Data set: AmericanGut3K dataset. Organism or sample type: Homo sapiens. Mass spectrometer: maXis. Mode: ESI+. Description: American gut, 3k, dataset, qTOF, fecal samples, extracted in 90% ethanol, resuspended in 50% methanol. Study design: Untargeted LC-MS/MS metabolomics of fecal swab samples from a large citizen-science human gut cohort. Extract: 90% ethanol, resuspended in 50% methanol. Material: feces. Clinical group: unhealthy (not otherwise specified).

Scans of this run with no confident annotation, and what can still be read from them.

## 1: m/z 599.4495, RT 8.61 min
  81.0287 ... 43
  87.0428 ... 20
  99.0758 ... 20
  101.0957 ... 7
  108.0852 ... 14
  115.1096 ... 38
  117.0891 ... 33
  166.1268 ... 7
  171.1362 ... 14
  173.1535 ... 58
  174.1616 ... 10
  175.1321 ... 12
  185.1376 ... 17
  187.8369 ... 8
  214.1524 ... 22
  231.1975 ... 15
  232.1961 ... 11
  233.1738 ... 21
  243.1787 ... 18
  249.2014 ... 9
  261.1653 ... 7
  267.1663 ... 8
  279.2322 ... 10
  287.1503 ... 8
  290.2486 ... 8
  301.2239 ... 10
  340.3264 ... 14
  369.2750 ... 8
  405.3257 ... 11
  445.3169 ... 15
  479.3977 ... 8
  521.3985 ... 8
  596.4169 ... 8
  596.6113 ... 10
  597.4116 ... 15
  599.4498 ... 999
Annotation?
Tentative composition C32H64NaO8+. This scan alone may not settle the call.

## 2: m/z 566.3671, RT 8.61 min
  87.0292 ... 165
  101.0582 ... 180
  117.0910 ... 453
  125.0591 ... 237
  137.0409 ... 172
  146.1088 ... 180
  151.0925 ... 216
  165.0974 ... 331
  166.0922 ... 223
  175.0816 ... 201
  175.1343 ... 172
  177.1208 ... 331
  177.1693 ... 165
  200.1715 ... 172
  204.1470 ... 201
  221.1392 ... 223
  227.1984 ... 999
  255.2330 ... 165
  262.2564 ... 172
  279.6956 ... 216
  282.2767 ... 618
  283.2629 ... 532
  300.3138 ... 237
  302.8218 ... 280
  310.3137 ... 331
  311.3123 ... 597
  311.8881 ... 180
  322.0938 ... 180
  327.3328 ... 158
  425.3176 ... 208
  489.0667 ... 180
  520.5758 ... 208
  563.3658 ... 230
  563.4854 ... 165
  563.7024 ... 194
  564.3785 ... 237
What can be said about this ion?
Low-mass fragments fit 125.0591 C7H9O2+, 117.0910 C6H13O2+.

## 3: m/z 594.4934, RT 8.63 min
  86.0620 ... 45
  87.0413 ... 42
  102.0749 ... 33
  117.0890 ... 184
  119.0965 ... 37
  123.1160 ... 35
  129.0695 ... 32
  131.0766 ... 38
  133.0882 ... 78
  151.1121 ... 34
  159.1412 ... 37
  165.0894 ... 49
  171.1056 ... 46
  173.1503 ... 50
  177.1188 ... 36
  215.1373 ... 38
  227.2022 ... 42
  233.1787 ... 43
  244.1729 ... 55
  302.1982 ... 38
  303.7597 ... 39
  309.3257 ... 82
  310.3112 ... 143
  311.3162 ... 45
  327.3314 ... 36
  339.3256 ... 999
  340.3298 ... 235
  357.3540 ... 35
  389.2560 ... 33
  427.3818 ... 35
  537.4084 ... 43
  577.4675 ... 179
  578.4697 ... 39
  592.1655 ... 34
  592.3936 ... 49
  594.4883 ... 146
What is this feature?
Tentative composition C32H68NO8+. This ion alone may not settle the call. Much of the strong signal is not assigned to this ion.

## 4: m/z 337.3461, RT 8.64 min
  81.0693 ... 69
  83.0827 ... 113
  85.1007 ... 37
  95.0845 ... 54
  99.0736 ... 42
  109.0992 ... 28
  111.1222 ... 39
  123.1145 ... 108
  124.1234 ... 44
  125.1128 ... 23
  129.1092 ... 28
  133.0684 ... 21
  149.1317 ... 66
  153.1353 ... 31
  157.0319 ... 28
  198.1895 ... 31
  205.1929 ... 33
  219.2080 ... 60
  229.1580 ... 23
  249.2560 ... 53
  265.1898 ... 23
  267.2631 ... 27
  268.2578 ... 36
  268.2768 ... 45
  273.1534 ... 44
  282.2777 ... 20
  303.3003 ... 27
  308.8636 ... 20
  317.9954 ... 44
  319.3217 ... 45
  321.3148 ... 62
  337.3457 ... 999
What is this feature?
Tentative composition C23H45O+. This scan alone may not settle the call.

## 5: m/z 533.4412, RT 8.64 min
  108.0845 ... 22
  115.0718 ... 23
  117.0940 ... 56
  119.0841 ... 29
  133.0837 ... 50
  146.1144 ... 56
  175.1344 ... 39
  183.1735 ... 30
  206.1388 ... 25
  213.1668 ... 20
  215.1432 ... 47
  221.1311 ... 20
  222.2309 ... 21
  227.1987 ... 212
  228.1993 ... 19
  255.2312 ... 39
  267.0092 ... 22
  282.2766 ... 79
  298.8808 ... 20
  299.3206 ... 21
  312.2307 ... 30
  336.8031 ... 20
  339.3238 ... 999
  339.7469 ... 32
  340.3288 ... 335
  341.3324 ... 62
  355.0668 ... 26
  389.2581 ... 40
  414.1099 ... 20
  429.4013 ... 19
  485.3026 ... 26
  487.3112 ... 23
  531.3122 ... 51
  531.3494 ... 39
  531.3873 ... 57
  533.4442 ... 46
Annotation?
Ion C30H61O7+, likely [M+H]+ of C30H60O7; structure open. This scan alone may not settle the call. Confidence 0.78.
Chance of each structure for C30H60O7 [M+H]+: CCCCCCCCCCCCCCCCCCCC(=O)OCCOCCOCCOCCOCCO (in silico): 0.16; not listed: 0.84
Assigned peaks: 227.1987 = C14H27O2+; 339.3238 = C22H43O2+ (C8H18O5 lost); 533.4442 = C30H61O7+ precursor

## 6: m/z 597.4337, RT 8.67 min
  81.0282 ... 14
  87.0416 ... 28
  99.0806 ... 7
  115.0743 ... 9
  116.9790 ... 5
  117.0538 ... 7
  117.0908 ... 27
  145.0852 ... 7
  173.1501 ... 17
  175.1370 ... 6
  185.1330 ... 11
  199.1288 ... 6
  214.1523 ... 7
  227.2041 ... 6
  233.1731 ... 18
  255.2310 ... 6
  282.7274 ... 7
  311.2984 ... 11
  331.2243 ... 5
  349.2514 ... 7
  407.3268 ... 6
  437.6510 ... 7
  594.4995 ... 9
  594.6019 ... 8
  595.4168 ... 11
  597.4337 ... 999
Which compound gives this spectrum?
Tentative composition C32H62NaO8+. This ion alone may not settle the call.

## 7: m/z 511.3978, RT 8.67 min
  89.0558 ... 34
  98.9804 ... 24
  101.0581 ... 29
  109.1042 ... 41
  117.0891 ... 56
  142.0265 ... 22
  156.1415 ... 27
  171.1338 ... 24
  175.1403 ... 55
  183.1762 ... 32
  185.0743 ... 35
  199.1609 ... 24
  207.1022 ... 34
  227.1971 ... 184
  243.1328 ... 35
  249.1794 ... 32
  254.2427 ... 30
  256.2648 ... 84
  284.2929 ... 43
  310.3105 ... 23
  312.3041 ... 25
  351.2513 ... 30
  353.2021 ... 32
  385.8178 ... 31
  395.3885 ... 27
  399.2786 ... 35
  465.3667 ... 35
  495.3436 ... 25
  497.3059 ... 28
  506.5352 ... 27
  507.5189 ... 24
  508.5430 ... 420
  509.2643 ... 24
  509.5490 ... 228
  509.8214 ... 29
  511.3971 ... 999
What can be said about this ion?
Tentative composition C28H56NaO6+. This scan alone may not settle the call.

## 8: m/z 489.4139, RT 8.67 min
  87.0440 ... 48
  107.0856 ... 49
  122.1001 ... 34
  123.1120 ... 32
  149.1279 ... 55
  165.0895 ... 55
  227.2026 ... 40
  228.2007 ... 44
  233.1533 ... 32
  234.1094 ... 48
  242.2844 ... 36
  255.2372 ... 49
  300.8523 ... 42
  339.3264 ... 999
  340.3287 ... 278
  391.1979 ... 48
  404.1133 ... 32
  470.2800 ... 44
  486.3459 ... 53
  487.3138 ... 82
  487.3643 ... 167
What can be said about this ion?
The ion is C28H57O6+. This scan alone may not settle the call.

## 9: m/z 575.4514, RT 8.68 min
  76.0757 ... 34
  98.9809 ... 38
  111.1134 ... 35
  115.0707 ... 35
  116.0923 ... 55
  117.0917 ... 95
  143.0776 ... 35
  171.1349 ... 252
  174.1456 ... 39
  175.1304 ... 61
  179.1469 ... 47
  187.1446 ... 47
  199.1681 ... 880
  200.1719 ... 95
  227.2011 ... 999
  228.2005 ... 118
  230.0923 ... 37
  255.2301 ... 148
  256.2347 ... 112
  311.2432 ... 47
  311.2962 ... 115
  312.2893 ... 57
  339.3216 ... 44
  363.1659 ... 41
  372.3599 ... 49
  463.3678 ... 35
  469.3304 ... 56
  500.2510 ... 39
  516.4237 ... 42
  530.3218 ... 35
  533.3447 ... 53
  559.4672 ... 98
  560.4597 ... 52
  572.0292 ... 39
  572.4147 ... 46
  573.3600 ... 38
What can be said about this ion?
Tentative composition C32H63O8+. This scan alone may not settle the call.

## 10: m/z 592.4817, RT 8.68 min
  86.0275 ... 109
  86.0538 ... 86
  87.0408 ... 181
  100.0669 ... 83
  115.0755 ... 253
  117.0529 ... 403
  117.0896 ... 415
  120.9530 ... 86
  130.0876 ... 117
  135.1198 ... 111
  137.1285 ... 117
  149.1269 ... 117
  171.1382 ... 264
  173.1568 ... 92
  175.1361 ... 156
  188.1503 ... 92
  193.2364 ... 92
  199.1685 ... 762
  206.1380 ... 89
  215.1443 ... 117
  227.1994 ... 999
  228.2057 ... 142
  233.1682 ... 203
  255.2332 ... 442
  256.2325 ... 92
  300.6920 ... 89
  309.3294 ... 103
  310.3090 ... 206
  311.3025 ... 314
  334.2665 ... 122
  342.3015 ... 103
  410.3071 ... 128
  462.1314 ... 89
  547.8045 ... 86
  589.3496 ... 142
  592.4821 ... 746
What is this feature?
Low-mass fragments fit 149.1269 C6H17N2O2+, 115.0755 C6H11O2+.

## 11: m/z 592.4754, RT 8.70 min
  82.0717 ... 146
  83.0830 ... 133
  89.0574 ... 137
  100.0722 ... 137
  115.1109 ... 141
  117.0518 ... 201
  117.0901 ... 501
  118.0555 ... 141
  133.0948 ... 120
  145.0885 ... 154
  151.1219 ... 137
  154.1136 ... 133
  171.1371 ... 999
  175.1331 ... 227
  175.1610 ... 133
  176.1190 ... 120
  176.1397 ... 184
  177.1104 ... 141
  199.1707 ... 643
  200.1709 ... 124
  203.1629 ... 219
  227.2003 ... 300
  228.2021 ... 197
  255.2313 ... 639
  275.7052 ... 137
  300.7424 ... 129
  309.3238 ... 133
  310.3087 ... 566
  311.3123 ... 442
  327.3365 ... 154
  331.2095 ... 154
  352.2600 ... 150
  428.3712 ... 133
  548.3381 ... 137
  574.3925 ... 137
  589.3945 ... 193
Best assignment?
Low-mass fragments fit 151.1219 C9H15N2+.

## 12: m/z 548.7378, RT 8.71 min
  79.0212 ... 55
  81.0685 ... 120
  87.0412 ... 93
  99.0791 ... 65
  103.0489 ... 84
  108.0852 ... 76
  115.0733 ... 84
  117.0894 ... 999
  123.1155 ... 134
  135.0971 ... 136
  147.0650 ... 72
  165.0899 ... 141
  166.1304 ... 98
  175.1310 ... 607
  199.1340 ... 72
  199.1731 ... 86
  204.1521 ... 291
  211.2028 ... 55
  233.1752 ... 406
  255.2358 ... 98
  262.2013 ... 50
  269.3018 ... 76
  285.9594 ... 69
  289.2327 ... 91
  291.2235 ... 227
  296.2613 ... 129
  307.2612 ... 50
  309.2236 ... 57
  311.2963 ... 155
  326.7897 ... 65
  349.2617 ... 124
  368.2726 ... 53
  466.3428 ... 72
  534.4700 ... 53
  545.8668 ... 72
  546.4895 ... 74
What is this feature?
Low-mass fragments fit 123.1155 C9H15+, 103.0489 C3H7N2O2+.

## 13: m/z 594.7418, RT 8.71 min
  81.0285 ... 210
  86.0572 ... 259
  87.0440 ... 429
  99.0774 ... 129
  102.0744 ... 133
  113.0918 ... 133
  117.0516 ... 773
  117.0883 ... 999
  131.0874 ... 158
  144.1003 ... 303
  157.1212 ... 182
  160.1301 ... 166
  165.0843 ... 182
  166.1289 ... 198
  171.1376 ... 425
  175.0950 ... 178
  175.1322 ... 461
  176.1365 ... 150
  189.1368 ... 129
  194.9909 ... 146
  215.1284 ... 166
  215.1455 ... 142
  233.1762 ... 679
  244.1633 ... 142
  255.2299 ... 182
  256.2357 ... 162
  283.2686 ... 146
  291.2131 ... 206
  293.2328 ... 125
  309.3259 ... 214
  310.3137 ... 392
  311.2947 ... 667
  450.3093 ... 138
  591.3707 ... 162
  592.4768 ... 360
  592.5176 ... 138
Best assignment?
Low-mass fragments fit 171.1376 C10H19O2+, 87.0440 C4H7O2+.

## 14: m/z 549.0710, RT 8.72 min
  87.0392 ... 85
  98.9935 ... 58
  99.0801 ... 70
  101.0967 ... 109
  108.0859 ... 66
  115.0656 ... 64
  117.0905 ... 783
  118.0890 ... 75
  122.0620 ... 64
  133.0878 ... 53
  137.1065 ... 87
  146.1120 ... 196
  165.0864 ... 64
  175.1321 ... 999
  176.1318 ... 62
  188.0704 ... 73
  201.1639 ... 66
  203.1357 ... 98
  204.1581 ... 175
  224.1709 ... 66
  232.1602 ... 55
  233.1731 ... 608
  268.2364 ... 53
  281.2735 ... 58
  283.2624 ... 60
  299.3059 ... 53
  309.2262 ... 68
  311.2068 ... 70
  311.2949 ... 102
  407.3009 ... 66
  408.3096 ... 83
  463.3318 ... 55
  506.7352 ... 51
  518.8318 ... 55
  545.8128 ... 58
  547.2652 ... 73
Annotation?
Low-mass fragments fit 137.1065 C8H13N2+, 117.0905 C6H13O2+, 99.0801 C6H11O+.

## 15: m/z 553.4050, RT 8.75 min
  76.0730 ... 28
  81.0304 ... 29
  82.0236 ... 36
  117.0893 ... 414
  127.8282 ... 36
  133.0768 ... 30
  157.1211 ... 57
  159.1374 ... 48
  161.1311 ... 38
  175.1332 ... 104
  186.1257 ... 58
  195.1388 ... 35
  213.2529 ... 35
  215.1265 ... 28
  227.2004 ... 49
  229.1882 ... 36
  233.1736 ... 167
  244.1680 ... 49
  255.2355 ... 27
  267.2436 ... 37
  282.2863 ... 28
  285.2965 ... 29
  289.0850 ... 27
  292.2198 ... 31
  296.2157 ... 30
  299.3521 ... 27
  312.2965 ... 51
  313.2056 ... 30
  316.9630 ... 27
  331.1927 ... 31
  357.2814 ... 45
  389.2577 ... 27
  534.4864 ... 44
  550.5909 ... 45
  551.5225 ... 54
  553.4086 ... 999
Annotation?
Low-mass fragments fit 161.1311 C12H17+, 159.1374 C9H19O2+.

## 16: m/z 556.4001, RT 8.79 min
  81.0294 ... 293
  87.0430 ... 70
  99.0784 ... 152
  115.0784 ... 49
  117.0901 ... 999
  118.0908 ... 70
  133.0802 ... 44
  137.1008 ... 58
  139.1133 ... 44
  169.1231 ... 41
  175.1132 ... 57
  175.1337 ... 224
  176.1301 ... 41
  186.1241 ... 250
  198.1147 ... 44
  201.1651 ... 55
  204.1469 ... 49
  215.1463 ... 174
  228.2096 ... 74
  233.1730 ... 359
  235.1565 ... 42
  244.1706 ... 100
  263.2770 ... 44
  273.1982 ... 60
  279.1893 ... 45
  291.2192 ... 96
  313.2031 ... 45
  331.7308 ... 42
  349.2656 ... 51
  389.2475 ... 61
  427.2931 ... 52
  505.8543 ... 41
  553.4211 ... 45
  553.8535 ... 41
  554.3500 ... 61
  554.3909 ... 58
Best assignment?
Tentative composition C34H54NO5+. This scan alone may not settle the call. Confidence 0.79.
Assigned peaks: 87.0430 = C4H7O2+; 117.0901 = C6H13O2+; 175.1337 = C12H17N+•; 233.1730 = C12H25O4+
